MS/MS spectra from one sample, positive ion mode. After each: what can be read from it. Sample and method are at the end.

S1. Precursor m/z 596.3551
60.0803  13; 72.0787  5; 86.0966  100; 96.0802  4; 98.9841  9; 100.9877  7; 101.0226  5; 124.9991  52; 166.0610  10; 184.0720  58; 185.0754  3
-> Likely the lipid PC 20:1;O2 (C28H54NO10P, [M+H]+). Confidence 0.75. Retention 3.1 min.

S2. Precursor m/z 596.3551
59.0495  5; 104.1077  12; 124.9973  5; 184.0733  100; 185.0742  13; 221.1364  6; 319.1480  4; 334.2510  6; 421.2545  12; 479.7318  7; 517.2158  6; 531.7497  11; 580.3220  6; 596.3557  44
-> Best ion formula, uncertain: C28H55NO10P+. Class: Glycerophospholipids. Confidence 0.73. Retention 3.1 min.

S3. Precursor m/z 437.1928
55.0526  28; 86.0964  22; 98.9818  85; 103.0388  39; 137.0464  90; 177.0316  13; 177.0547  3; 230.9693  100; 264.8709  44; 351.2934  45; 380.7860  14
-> Small ions: 103.0388 C4H7O3+, 86.0964 C5H12N+. Commonly read as 86.0964 (leucine or isoleucine immonium), though other structures fit. No confident formula. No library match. Retention 3.1 min.

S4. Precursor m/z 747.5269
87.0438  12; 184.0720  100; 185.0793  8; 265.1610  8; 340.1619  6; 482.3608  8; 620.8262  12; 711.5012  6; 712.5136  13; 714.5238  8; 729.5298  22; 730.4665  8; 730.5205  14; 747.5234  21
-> Best ion formula, uncertain: C39H76N2O9P+. This scan alone may not settle the call. Confidence 0.72. Retention 3.0 min.

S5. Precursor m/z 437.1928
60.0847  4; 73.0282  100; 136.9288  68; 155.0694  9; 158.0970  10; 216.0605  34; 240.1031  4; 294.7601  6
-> Best ion formula, uncertain: C24H30NaO6+. Confidence 0.51. Retention 3.1 min.

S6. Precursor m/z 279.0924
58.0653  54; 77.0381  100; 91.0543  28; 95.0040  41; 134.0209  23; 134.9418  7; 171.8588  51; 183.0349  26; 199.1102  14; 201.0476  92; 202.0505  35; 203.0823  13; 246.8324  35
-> Ion formula C18H16OP+; adduct and structure open. Retention 3.0 min.

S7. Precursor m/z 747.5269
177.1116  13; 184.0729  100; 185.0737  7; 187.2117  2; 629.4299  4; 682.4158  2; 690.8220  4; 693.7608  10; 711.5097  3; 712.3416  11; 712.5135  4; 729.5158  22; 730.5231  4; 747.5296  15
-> Mass differences fit H2O to 729.5158. Best ion formula, uncertain: C39H76N2O9P+. This scan alone may not settle the call. Confidence 0.72. Retention 3.0 min.

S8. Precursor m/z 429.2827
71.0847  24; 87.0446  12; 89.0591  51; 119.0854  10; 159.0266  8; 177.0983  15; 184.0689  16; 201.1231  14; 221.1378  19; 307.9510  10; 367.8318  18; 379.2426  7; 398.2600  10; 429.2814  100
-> Small ions: 119.0854 C9H11+, 89.0591 C4H9O2+, 87.0446 C4H7O2+, 71.0847 C5H11+. Commonly read as 89.0591 (polyethylene glycol unit), though other structures fit. No confident formula. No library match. Retention 3.0 min.

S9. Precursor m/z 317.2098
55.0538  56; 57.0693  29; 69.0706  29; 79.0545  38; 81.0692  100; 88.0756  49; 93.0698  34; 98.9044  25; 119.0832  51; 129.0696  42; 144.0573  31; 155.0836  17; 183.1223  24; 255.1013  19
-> Ion formula C20H29O3+; adduct and structure open. This scan alone may not settle the call. Confidence 0.95. Retention 3.1 min.
Structure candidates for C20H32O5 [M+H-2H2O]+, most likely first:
- PGI2, CCCCCC(O)C=CC1C(O)CC2OC(=CCCCC(=O)O)CC21 0.19
- Prostaglandin E2, CCCCCC(O)C=CC1C(O)CC(=O)C1CC=CCCCC(=O)O 0.05
- Prostaglandin H2, CCCCCC(O)C=CC1C2CC(OO2)C1CC=CCCCC(=O)O 0.04
- something else 0.72

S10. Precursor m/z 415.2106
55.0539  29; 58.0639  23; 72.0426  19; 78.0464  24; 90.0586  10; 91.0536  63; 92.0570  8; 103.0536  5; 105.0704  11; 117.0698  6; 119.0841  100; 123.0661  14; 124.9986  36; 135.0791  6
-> Best ion formula, uncertain: C24H31O6+. Retention 3.0 min.

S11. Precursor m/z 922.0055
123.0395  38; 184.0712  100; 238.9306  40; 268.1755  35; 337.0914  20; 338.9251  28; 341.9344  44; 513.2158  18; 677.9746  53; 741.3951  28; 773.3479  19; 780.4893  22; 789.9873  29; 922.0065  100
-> No confident formula. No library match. Retention 3.1 min.

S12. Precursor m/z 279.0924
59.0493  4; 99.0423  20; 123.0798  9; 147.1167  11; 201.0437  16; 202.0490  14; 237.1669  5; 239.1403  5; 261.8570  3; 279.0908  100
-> Small ions: 59.0493 C3H7O+. Formula candidates: C12H15N4O2S+ (77% of fragment height). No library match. Retention 3.0 min.

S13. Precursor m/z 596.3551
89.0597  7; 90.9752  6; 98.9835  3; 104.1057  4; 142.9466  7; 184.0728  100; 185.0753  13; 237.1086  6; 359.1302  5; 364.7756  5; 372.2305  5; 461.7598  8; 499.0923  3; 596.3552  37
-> Ion C28H55NO10P+, likely [M+H]+ of C28H54NO10P; structure open. Confidence 0.73. Retention 3.0 min.

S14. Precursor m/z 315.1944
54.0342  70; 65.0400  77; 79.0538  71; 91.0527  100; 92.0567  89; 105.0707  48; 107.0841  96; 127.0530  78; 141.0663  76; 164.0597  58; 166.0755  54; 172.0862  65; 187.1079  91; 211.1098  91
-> Best ion formula, uncertain: C20H27O3+. Some main peaks are unassigned, so the spectrum may be mixed. Retention 3.0 min.

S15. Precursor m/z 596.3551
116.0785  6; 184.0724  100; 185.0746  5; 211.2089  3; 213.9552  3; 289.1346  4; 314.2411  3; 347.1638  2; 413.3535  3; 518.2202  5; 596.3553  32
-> Tentatively the lipid PC 20:1;O2 (C28H54NO10P, [M+H]+). Confidence 0.53. Retention 3.1 min.

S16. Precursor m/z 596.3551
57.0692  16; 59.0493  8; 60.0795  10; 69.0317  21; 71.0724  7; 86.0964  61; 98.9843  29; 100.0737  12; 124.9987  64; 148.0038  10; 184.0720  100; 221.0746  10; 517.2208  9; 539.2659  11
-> Likely the lipid PC 20:1;O2 (C28H54NO10P, [M+H]+). Confidence 0.74. Retention 3.0 min.

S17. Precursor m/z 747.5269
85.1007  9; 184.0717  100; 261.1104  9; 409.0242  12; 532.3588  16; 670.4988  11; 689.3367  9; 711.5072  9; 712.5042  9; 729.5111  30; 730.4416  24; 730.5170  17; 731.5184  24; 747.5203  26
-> Best ion formula, uncertain: C39H76N2O9P+. This scan alone may not settle the call. Retention 3.0 min.

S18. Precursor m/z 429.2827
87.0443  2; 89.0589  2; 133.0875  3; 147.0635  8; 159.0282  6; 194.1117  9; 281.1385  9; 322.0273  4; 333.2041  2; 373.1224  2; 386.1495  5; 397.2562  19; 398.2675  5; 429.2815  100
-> Mass differences fit CH4O to 397.2562. Small ions: 89.0589 C4H9O2+, 87.0443 C4H7O2+. No confident formula. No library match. Retention 3.0 min.

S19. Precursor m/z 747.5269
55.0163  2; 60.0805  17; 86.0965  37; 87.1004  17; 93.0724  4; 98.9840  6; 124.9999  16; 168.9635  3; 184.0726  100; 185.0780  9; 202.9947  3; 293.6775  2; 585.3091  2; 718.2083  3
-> Best ion formula, uncertain: C39H76N2O9P+. This scan alone may not settle the call. Confidence 0.72. Retention 3.0 min.

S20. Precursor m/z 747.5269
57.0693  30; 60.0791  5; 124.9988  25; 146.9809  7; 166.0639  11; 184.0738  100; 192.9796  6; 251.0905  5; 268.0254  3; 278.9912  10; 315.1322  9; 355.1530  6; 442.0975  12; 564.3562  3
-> Best ion formula, uncertain: C39H76N2O9P+. This scan alone may not settle the call. Confidence 0.72. Retention 3.0 min.

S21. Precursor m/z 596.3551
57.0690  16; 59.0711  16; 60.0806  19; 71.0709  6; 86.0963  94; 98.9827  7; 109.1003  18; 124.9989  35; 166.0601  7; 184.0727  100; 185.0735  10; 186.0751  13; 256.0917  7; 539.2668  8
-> Likely the lipid PC 20:1;O2 (C28H54NO10P, [M+H]+). Confidence 0.74. Retention 3.1 min.

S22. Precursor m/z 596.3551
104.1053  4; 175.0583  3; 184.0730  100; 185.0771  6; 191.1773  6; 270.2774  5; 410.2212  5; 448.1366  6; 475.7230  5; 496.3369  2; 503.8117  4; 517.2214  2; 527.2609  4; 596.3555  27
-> Best ion formula, uncertain: C28H55NO10P+. This scan alone may not settle the call. Confidence 0.71. Retention 3.0 min.

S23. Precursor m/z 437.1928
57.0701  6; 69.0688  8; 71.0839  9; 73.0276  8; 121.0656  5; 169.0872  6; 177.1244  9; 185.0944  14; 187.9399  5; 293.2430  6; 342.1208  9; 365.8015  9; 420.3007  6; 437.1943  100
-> Best ion formula, uncertain: C24H30NaO6+. Confidence 0.61. Retention 3.1 min.

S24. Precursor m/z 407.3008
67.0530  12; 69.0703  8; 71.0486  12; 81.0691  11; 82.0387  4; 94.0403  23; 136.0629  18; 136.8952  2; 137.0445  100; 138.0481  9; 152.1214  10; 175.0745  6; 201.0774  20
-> Small ions: 81.0691 C6H9+, 69.0703 C5H9+. No confident formula. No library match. Retention 3.0 min.

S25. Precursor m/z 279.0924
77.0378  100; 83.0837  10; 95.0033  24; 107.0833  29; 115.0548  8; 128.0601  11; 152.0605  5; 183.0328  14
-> Best ion formula, uncertain: C18H16OP+. Retention 3.0 min.

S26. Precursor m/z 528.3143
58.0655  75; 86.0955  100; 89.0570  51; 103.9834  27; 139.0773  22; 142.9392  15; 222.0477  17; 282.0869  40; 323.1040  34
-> Small ions: 86.0955 C5H12N+, 58.0655 C3H8N+. Commonly read as 86.0955 (leucine or isoleucine immonium), though other structures fit. No confident formula. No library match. Retention 3.1 min.

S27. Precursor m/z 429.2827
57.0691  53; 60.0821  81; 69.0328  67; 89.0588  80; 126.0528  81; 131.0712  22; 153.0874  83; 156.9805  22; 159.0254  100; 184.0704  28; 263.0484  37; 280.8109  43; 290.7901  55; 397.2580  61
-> Mass differences fit CH4O to 397.2580. Small ions: 89.0588 C4H9O2+, 57.0691 C4H9+. Commonly read as 89.0588 (polyethylene glycol unit), though other structures fit. No confident formula. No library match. Retention 3.0 min.

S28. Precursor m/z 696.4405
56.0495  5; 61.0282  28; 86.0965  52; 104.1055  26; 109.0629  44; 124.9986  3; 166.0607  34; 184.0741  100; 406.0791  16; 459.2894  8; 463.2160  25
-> Small ions: 86.0965 C5H12N+, 61.0282 C2H5O2+. No confident formula. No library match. Retention 3.0 min.

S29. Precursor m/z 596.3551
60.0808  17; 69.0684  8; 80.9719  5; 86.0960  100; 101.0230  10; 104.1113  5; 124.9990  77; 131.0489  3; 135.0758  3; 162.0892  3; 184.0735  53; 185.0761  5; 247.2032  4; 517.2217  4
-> Likely the lipid PC 20:1;O2 (C28H54NO10P, [M+H]+). Confidence 0.75. Retention 3.0 min.

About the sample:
Species: Tunicata
Instrument: 6545 Q-TOF LC/MS
Preparation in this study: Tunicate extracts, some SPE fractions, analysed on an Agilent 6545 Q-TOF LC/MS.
Material: tunicate
Method: Agilent 6545 Q-TOF LC/MS
Project: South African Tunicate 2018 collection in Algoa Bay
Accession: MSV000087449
